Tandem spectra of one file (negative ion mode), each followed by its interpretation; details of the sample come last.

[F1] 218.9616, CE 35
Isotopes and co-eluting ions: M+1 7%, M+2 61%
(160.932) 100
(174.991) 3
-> The ion is C8H5Cl2O3-. This scan alone may not settle the call. Much of the strong signal is not assigned to this ion. It comes off at 1867 s.

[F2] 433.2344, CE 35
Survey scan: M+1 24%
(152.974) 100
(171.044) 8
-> Tentatively the lipid LPA 18:2 (C21H39O7P, [M-H]-). This scan alone may not settle the call. (p = 0.67). It comes off at 1870 s.

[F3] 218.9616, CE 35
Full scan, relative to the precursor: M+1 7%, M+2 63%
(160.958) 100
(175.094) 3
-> The ion is C8H5Cl2O3-. Much of the strong signal is not assigned to this ion. It comes off at 1864 s.

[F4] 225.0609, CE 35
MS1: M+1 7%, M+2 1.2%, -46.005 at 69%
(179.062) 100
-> Ion formula probably C7H13O8-. Another ion of the same compound would help confirm this. Much of the strong signal is not assigned to this ion. It comes off at 1870 s.

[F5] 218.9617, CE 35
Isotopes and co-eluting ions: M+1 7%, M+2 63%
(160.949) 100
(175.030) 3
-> Ion formula probably C8H5Cl2O3-. Much of the strong signal is not assigned to this ion. It comes off at 1865 s.

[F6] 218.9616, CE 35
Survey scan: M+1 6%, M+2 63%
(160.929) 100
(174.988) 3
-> The ion is C8H5Cl2O3-. This scan alone may not settle the call. Much of the strong signal is not assigned to this ion. It comes off at 1871 s.

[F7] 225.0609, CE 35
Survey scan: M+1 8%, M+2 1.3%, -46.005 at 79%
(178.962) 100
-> Ion formula probably C7H13O8-. Another ion of the same compound would help confirm this. Much of the strong signal is not assigned to this ion. It comes off at 1868 s.

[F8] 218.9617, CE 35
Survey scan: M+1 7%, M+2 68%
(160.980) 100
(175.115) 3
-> Ion formula probably C8H5Cl2O3-. Much of the strong signal is not assigned to this ion. It comes off at 1869 s.

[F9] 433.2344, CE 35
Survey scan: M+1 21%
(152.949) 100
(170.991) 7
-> Ion formula probably C21H38O7P-. This scan alone may not settle the call. Much of the strong signal is not assigned to this ion. It comes off at 1863 s.

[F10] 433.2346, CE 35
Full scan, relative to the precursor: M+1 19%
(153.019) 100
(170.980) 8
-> Tentatively the lipid LPA 18:2 (C21H39O7P, [M-H]-). This scan alone may not settle the call. (p = 0.66). It comes off at 1872 s.

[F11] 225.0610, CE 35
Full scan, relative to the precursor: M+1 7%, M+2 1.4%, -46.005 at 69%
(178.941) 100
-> Ion formula probably C7H13O8-. Another ion of the same compound would help confirm this. Much of the strong signal is not assigned to this ion. It comes off at 1871 s.

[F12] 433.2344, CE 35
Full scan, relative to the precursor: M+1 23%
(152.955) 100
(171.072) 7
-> Ion formula probably C21H38O7P-. This scan alone may not settle the call. Much of the strong signal is not assigned to this ion. It comes off at 1866 s.

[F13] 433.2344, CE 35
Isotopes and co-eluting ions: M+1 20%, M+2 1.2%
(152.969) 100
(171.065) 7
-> Ion formula probably C21H38O7P-. This scan alone may not settle the call. Much of the strong signal is not assigned to this ion. It comes off at 1868 s.

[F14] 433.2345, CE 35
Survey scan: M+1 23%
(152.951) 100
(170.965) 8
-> Ion formula probably C21H38O7P-. This scan alone may not settle the call. Much of the strong signal is not assigned to this ion. It comes off at 1865 s.

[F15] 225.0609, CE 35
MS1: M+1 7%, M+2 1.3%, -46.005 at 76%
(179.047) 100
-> Ion formula probably C7H13O8-. Another ion of the same compound would help confirm this. Much of the strong signal is not assigned to this ion. It comes off at 1866 s.

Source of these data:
Listed for the study as a whole: Jatropha curcas, blank sample
Mass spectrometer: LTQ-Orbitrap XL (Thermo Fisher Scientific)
Run details: tissue: fruit; organism: Jatropha curcas; isolate: KDRI2022_SE15_JC0003; dev stage: stage 3
Project: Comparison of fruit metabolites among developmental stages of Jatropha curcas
